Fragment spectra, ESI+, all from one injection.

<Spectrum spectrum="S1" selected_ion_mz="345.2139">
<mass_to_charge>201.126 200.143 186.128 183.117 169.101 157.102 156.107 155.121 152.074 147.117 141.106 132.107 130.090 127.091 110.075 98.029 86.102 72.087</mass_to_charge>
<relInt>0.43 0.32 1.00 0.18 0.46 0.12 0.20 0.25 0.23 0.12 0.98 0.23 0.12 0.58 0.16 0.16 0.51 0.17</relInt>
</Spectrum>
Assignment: Ion formula probably C15H29N4O5+. This scan alone may not settle the call. Some main peaks are unassigned, so the spectrum may be mixed. Retention time: 2.9 min.

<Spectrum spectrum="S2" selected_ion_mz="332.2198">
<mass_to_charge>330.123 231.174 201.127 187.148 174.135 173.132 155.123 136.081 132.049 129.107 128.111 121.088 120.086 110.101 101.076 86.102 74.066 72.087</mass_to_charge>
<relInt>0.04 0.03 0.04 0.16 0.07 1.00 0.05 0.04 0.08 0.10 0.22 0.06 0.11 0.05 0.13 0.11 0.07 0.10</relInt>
<label>"" "" "" "C14H19+ (CH11N3O5 lost)" "" "C13H17+ (C2H13N3O5 lost)" "" "" "" "" "" "C5H13O3+" "" "" "" "" "" ""</label>
</Spectrum>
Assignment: Ion C15H30N3O5+, likely [M+H]+ of C15H29N3O5; structure open. Confidence 0.72. Retention time: 2.9 min.
Candidates for C15H29N3O5 [M+H]+, with the chance of each: Thr-Val-Leu, CC(C)CC(NC(=O)C(NC(=O)C(N)C(C)O)C(C)C)C(=O)O: 0.12; Thr-Val-Ile, CCC(C)C(NC(=O)C(NC(=O)C(N)C(C)O)C(C)C)C(=O)O: 0.04; Ser-Ile-Ile, CCC(C)C(NC(=O)C(NC(=O)C(N)CO)C(C)CC)C(=O)O: 0.03; something else: 0.81

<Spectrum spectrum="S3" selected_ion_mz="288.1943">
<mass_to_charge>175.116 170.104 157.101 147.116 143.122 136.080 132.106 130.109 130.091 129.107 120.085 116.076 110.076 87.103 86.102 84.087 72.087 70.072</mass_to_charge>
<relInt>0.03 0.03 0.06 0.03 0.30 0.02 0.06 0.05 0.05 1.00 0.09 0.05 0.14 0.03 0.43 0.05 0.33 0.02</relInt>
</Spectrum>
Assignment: Ion C13H26N3O4+, likely [M+H]+ of C13H25N3O4; structure open. Some main peaks are unassigned, so the spectrum may be mixed. Retention time: 2.9 min.

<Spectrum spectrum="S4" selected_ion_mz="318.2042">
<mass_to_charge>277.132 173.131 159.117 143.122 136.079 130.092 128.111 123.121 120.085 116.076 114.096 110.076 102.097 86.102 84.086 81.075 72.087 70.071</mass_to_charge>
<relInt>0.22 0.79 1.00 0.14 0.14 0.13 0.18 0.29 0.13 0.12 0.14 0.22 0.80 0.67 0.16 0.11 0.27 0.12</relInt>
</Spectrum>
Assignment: Ion formula C14H28N3O5+; adduct and structure open. This scan alone may not settle the call. Some main peaks are unassigned, so the spectrum may be mixed. Retention time: 2.9 min.

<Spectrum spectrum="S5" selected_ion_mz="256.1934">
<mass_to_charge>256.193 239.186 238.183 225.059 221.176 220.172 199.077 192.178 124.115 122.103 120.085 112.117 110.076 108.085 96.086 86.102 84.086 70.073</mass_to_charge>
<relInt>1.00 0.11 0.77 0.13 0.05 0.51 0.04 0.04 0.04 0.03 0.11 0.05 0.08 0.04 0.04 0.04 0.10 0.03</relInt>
<label>"precursor" "" "C14H24NO2+ (H2O lost)" "" "" "C14H22NO+ (2 H2O lost)" "" "" "" "" "" "" "" "" "" "" "" ""</label>
</Spectrum>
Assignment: Ion C14H26NO3+, likely [M+H]+ of C14H25NO3; structure open. This scan alone may not settle the call. Confidence 0.86. Retention time: 3.0 min.

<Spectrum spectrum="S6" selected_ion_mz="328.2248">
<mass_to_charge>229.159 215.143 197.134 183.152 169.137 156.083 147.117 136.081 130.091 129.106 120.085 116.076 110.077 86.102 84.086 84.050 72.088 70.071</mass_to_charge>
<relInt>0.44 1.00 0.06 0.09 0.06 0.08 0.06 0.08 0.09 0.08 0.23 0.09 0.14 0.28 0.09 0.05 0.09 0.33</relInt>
<label>"" "" "C15H17+ (CH13N3O4 lost)" "" "" "C11H10N+ (C5H20N2O4 lost)" "C11H15+ (C5H15N3O4 lost)" "" "" "" "" "" "" "" "" "" "" ""</label>
</Spectrum>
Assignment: Ion C16H30N3O4+, likely [M+H]+ of C16H29N3O4; structure open. Confidence 0.87. Retention time: 3.0 min.

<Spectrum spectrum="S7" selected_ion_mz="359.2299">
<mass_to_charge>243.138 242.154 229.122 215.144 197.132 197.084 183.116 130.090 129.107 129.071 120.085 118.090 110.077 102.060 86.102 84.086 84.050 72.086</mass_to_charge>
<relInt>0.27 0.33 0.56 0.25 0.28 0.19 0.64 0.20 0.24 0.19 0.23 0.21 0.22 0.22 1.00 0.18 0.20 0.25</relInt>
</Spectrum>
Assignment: Ion formula C16H31N4O5+; adduct and structure open. This scan alone may not settle the call. Some main peaks are unassigned, so the spectrum may be mixed. Retention time: 3.0 min.

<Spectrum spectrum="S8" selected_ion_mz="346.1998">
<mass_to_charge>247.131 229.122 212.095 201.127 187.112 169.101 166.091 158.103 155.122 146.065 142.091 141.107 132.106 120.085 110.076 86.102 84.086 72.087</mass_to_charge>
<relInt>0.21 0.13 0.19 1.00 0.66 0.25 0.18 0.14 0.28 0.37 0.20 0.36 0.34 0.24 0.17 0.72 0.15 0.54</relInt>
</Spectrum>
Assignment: Ion C15H28N3O6+, likely [M+H]+ of C15H27N3O6; structure open. Some main peaks are unassigned, so the spectrum may be mixed. Retention time: 3.0 min.

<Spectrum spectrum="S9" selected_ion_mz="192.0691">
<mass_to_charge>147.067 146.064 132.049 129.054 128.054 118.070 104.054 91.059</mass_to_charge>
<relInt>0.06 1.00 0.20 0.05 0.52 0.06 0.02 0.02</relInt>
<label>"" "C6H12NOS+ (CH2O2 lost)" "C5H10NOS+ (C2H4O2 lost)" "" "C6H10NS+ (CH2O2 + H2O lost)" "C5H12NS+ (C2H2O3 lost)" "" ""</label>
</Spectrum>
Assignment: Tentatively N-acetyl-dl-methionine, CSCCC(NC(C)=O)C(=O)O (C7H13NO3S, [M+H]+). Class: Carboxylic acids and derivatives. Confidence 0.52. Retention time: 3.1 min.
Candidates for C7H13NO3S [M+H]+, with the chance of each: N-acetyl-dl-methionine, CSCCC(NC(C)=O)C(=O)O: 0.52; CC(=O)CNC(CCS)C(=O)O: 0.05; something else: 0.43

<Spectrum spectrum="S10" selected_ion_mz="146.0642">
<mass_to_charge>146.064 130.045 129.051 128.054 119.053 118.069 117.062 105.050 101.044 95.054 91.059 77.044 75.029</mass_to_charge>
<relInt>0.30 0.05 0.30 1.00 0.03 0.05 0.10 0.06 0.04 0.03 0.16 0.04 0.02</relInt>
<label>"precursor" "" "" "C6H10NS+ (H2O lost)" "" "C5H12NS+ (CO lost)" "" "" "" "" "C4H11S+ (C2HNO lost)" "" ""</label>
</Spectrum>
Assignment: Ion formula probably C6H12NOS+. This scan alone may not settle the call. Confidence 0.81. Retention time: 3.1 min.

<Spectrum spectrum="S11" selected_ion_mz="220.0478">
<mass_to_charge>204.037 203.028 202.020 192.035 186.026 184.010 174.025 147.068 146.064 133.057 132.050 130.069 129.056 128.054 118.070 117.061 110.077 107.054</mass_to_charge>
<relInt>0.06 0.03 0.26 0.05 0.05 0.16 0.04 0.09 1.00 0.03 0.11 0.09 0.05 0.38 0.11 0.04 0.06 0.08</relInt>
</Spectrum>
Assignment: Ranked ion formulas (unconfirmed): C8H14NO2S2+ 0.28. Retention time: 3.1 min.

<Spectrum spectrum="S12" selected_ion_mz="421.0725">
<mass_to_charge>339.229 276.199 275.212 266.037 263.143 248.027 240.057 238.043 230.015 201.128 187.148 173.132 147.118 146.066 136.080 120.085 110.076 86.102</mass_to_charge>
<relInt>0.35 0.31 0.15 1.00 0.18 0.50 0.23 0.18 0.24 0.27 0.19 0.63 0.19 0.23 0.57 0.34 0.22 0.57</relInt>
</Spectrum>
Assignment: No annotation. Retention time: 3.1 min.

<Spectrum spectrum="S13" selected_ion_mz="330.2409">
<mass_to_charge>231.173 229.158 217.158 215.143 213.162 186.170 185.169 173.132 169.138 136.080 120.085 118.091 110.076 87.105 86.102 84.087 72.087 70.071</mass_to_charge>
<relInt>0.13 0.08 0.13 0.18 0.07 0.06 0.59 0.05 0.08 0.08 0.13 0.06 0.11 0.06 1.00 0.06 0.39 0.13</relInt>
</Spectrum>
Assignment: Ion C16H32N3O4+, likely [M+H]+ of C16H31N3O4; structure open. Some main peaks are unassigned, so the spectrum may be mixed. Retention time: 3.1 min.

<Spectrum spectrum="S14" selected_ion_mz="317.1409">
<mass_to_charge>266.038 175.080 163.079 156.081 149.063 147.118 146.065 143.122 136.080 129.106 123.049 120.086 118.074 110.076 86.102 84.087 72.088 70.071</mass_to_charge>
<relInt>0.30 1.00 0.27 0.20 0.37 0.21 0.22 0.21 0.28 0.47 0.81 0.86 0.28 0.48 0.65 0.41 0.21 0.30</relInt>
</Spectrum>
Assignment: Ion formula C18H21O5+; adduct and structure open. This scan alone may not settle the call. Some main peaks are unassigned, so the spectrum may be mixed. Retention time: 3.2 min.

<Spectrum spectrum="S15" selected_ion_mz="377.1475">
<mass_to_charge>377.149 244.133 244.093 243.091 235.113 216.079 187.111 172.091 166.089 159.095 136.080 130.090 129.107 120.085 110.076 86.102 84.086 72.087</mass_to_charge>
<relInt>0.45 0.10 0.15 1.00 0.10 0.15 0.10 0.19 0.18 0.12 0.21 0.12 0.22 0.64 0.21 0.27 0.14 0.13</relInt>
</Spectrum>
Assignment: [M+H]+ of C17H20N4O6, probably Riboflavin, Cc1cc2nc3c(=O)[nH]c(=O)nc-3n(CC(O)C(O)C(O)CO)c2cc1C. Retention time: 3.2 min.

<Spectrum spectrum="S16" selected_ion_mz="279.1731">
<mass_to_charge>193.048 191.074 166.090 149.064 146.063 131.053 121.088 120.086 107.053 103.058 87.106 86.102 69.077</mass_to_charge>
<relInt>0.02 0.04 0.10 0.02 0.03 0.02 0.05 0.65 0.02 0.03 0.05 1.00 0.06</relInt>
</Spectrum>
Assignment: Ion formula probably C15H23N2O3+. This scan alone may not settle the call. Some main peaks are unassigned, so the spectrum may be mixed. Retention time: 3.2 min.

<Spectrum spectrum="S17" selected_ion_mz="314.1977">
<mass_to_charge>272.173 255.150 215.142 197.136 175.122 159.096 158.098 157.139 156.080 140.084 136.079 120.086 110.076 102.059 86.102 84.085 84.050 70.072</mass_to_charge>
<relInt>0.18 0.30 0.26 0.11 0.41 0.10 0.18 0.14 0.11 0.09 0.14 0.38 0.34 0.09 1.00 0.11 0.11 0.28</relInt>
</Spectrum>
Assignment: Ion formula probably C16H28NO5+. This spectrum alone may not be enough to confirm it. Some main peaks are unassigned, so the spectrum may be mixed. Retention time: 3.2 min.

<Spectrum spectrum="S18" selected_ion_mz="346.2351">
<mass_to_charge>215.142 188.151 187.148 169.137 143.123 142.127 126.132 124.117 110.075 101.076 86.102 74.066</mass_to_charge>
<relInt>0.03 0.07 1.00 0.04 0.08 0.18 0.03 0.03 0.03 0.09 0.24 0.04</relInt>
<label>"" "" "C14H19+ (C2H13N3O5 lost)" "" "" "" "" "" "" "" "" ""</label>
</Spectrum>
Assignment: Ion formula probably C16H32N3O5+. This scan alone may not settle the call. Confidence 0.61. Retention time: 3.2 min.

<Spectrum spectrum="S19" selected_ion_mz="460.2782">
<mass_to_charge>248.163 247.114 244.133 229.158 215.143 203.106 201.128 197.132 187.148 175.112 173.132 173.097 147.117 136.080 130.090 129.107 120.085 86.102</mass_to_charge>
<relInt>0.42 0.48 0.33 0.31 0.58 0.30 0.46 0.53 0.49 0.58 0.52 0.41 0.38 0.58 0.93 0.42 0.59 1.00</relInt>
<label>"C10H22N3O4+" "" "" "C11H21N2O3+" "" "" "C14H17O+" "" "C14H19+" "C12H15O+" "C13H17+" "C12H13O+" "C11H15+" "" "" "" "" ""</label>
</Spectrum>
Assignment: Ion C20H38N5O7+, likely [M+H]+ of C20H37N5O7; structure open. This scan alone may not settle the call. Confidence 0.78. Retention time: 3.3 min.

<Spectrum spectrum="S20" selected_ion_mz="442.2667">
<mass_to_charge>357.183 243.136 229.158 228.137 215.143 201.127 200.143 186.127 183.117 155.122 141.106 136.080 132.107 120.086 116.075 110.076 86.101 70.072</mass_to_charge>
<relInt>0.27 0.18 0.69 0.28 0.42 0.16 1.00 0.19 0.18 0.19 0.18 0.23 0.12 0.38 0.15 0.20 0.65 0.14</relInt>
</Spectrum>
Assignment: Unknown. Retention time: 3.3 min.

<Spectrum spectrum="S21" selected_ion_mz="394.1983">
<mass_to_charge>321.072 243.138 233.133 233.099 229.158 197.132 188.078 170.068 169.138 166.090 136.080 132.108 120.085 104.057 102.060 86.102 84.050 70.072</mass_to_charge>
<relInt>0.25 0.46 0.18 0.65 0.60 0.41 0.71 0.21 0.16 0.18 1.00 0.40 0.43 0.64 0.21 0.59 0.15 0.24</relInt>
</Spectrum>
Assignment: Ion formula C19H28N3O6+; adduct and structure open. This scan alone may not settle the call. Retention time: 3.3 min.

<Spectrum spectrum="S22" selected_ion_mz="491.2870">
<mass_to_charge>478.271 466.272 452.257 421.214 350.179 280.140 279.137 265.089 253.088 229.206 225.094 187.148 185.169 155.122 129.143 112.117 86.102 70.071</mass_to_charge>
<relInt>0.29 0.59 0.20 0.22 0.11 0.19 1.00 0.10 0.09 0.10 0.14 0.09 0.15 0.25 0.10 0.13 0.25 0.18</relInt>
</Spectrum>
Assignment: Ion formula C25H39N4O6+; adduct and structure open. This scan alone may not settle the call. Some main peaks are unassigned, so the spectrum may be mixed. Retention time: 3.3 min.

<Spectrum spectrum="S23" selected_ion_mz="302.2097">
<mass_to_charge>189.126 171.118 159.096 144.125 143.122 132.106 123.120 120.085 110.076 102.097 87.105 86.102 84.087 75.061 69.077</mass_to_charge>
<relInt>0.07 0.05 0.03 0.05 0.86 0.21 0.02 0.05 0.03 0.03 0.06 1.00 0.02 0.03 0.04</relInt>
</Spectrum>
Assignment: Ion C14H28N3O4+, likely [M+H]+ of C14H27N3O4; structure open. Some main peaks are unassigned, so the spectrum may be mixed. Retention time: 3.3 min.

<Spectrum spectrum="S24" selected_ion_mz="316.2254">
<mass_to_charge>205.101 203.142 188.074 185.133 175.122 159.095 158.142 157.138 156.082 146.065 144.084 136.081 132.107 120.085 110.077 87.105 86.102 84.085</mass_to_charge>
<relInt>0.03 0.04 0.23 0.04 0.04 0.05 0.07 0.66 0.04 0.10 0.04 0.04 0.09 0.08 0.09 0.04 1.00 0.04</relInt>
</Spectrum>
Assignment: Ion C15H30N3O4+, likely [M+H]+ of C15H29N3O4; structure open. Some main peaks are unassigned, so the spectrum may be mixed. Retention time: 3.3 min.

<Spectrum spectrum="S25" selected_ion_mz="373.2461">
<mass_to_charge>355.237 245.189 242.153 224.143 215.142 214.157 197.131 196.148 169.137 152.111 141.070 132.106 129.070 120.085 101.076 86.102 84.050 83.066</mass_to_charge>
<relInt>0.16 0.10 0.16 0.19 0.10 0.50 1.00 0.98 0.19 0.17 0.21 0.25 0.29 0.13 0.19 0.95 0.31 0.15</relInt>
<label>"C17H31N4O4+ (H2O lost)" "" "" "C16H18N+ (CH15N3O5 lost)" "C10H19N2O3+ (C7H14N2O2 lost)" "C10H20N3O2+ (C7H13NO3 lost)" "C10H17N2O2+ (C7H16N2O3 lost)" "" "" "" "C11H9+" "" "C10H9+" "" "" "" "" ""</label>
</Spectrum>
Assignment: Tentatively Gln-Leu-Ile, CCC(C)C(NC(=O)C(CC(C)C)NC(=O)C(N)CCC(N)=O)C(=O)O or a related isomer (C17H32N4O5, [M+H]+). Confidence 0.52. Retention time: 3.3 min.
Candidates for C17H32N4O5 [M+H]+, with the chance of each: Gln-Ile-Leu, CCC(C)C(NC(=O)C(N)CCC(N)=O)C(=O)NC(CC(C)C)C(=O)O: 0.13; Gln-Leu-Leu, CC(C)CC(NC(=O)C(CC(C)C)NC(=O)C(N)CCC(N)=O)C(=O)O: 0.12; Gln-Leu-Ile, CCC(C)C(NC(=O)C(CC(C)C)NC(=O)C(N)CCC(N)=O)C(=O)O: 0.08; Gln-Ile-Ile, CCC(C)C(NC(=O)C(NC(=O)C(N)CCC(N)=O)C(C)CC)C(=O)O: 0.06; something else: 0.61

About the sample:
Organism or sample type: Mus musculus
Mass spectrometer: impact
Sample metadata: method: LC-MS C18 positive ESI, maXis Impact; infection phase: post; material: feces; health: healthy; latitude and longitude as deposited: 32.84 N, 117.26 W; time: day 64 post-infection; extract: 50% methanol; treatment: uninfected control
Repository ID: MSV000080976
